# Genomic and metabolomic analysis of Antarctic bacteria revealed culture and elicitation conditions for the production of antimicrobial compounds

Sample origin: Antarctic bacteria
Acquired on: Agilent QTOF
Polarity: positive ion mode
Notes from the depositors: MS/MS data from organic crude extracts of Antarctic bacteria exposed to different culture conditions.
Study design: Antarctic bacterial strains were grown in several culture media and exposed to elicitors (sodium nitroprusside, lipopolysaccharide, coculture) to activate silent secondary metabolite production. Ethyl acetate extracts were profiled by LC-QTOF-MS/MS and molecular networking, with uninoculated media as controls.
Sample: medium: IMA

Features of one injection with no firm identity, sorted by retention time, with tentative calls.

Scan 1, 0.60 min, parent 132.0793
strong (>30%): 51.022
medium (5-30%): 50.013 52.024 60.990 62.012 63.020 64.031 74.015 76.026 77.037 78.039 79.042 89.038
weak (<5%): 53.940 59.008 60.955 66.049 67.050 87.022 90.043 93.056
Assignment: Tentative formulas, best first: C9H10N+ (44% of fragment height). The first would be C9H9N as [M+H]+. If C9H10N+: assigned ions: 89.038 C7H5+, 51.022 C4H3+.

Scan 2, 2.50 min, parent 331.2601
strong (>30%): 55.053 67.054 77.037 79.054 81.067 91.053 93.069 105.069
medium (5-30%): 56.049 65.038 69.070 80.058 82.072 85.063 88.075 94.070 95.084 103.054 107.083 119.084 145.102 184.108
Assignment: Peaks explained: 105.069 C8H9+, 91.053 C7H7+, 79.054 C6H7+, 77.037 C6H5+, 67.054 C5H7+, 55.053 C4H7+. Ion C22H35O2+, likely [M+H]+ of C22H34O2; structure open. Estimated probability 0.86.

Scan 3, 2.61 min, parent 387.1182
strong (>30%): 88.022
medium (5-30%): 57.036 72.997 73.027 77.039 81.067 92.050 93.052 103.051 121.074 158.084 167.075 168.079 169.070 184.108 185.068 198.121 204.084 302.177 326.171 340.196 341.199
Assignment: Small ions: 92.050 C6H6N+, 77.039 C6H5+, 73.027 C3H5O2+.

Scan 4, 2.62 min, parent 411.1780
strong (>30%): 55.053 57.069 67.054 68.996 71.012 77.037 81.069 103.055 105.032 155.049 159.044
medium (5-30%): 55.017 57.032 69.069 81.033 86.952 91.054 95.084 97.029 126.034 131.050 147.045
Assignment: Tentative formulas, best first: C24H27O6+ (89% of fragment height). If C24H27O6+: main product ions: 105.032 C7H5O+, 57.069 C4H9+, 55.053 C4H7+.

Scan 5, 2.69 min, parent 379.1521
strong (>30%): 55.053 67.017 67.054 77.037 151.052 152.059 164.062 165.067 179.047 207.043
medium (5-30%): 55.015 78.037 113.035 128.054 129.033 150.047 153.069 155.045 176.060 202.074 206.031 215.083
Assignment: Small ions: 55.053 C4H7+.
